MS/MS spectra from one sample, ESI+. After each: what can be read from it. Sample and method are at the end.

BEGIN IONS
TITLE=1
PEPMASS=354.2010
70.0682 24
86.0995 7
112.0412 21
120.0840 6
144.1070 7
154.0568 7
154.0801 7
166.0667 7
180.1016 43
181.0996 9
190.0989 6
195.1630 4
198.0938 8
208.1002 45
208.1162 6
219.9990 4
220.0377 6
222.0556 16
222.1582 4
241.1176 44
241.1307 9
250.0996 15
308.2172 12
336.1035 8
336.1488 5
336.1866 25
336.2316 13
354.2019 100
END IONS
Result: The ion is C15H29N3NaO5+. This ion alone may not settle the call. Observed at 10.0 min.

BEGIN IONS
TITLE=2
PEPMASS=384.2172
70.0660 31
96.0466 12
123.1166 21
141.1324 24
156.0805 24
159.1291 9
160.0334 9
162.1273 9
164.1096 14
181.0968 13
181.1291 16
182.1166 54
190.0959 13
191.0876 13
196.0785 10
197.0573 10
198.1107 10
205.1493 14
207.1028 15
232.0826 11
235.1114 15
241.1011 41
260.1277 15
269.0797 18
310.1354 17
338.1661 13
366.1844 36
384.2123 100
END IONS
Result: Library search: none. No confident formula. Fragments with one fitting formula: 156.0805 C11H10N+, 123.1166 C9H15+, 70.0660 C4H8N+. Often a marker: 70.0660 (proline immonium); isomers are possible. Observed at 10.0 min.

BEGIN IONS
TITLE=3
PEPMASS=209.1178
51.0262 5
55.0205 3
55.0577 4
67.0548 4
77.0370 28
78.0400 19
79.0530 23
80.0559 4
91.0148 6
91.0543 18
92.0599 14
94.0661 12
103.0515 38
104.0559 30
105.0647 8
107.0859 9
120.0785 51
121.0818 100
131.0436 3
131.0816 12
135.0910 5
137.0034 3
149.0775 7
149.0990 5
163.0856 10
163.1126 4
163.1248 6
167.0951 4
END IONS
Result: Best ion formula, uncertain: C12H17O3+. Some main peaks are unassigned, so the spectrum may be mixed. Observed at 10.0 min.

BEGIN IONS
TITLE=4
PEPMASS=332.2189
60.0479 8
69.0718 5
70.0292 1
70.0689 1
86.0976 45 C5H12N+
87.0570 5
105.0664 3
126.0885 1
128.1067 13 C7H14NO+
132.1001 2
156.1020 1
173.1276 100 C8H17N2O2+ (C7H13NO3 lost)
201.1230 10 C9H17N2O3+ (C6H13NO2 lost)
245.1793 2
END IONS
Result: Tentatively Ser-Ile-Leu, CCC(C)C(NC(=O)C(N)CO)C(=O)NC(CC(C)C)C(=O)O or a related isomer (C15H29N3O5, [M+H]+). Likely class: Carboxylic acids and derivatives. Confidence 0.51. Observed at 10.0 min.
Ranked candidates for C15H29N3O5 [M+H]+: Ser-Ile-Ile, CCC(C)C(NC(=O)C(NC(=O)C(N)CO)C(C)CC)C(=O)O (0.16); Ser-Ile-Leu, CCC(C)C(NC(=O)C(N)CO)C(=O)NC(CC(C)C)C(=O)O (0.10); Ser-Leu-Leu, CC(C)CC(NC(=O)C(CC(C)C)NC(=O)C(N)CO)C(=O)O (0.04); Ser-Leu-Ile, CCC(C)C(NC(=O)C(CC(C)C)NC(=O)C(N)CO)C(=O)O (0.04); not listed (0.66)

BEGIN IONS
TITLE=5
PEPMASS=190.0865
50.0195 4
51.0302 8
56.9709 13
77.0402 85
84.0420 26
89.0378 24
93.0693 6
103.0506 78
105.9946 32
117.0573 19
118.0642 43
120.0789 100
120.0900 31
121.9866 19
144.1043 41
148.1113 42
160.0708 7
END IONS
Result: Best ion formula, uncertain: C11H12NO2+. Some main peaks are unassigned, so the spectrum may be mixed. Observed at 10.0 min.

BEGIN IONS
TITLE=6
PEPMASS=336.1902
70.0651 4
72.0808 8 C4H10N+
84.0447 3
86.0967 36 C5H12N+
118.0911 3
120.0815 100 C8H10N+
136.0824 5
143.1227 9
148.0734 8
149.0856 11
158.1132 15
158.1237 13
162.0806 6
166.0861 29 C9H12NO2+ (C8H14N2O2 lost)
169.0863 12 C9H13O3+ (C8H13N3O lost)
177.1114 30
189.1340 10
191.1140 6
193.1023 4 C15H13+ (C2H13N3O4 lost)
204.1137 9 C11H14N3O+ (C6H12O3 lost)
219.1095 18
223.0952 4
235.0991 5
260.0935 12
295.1128 8
300.0426 8
308.1602 10 C15H22N3O4+ (C2H4 lost)
336.1910 12 C17H26N3O4+ (precursor)
END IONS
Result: Best ion formula, uncertain: C17H26N3O4+. The call may need more than this one scan. Confidence 0.72. Observed at 10.0 min.

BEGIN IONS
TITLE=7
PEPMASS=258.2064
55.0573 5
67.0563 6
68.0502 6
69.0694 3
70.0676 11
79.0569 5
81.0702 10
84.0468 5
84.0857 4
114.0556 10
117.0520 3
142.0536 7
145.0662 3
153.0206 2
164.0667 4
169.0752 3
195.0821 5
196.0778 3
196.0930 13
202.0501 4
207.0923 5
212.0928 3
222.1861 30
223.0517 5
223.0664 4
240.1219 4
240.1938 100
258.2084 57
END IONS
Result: Ion C14H28NO3+, likely [M+H]+ of C14H27NO3; structure open. Observed at 10.0 min.

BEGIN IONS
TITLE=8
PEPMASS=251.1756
77.0395 2
91.0546 1
103.0540 3 C8H7+ (C6H16N2O2 lost)
109.0761 4 C6H9N2+ (C8H14O2 lost)
115.0554 2 C9H7+ (C5H16N2O2 lost)
117.0697 1
121.0783 2
122.0815 2
128.0641 3
129.0729 2
131.0473 3
135.0916 20 C8H11N2+ (C6H12O2 lost)
136.0997 11 C8H12N2+•
137.0628 1
137.1074 42 C8H13N2+ (C6H10O2 lost)
145.0648 2
146.0780 1
149.1080 2 C9H13N2+ (C5H10O2 lost)
155.0436 2
158.0746 1
159.0447 2
161.0562 1
163.0754 4 C10H11O2+ (C4H12N2 lost)
163.1250 5
174.0597 1
174.0725 2
189.0563 1
251.1740 100 C14H23N2O2+ (precursor)
END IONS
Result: Best ion formula, uncertain: C14H23N2O2+. Confidence 0.64. Observed at 10.0 min.

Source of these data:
Source given for the study: vinegar
Instrument: Agilent 5977B,  TripleTOF5600
Material: commercial vinegar
Title: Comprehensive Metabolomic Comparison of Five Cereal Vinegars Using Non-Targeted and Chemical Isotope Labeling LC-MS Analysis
Tags: GC-MS, LC-MS
Repository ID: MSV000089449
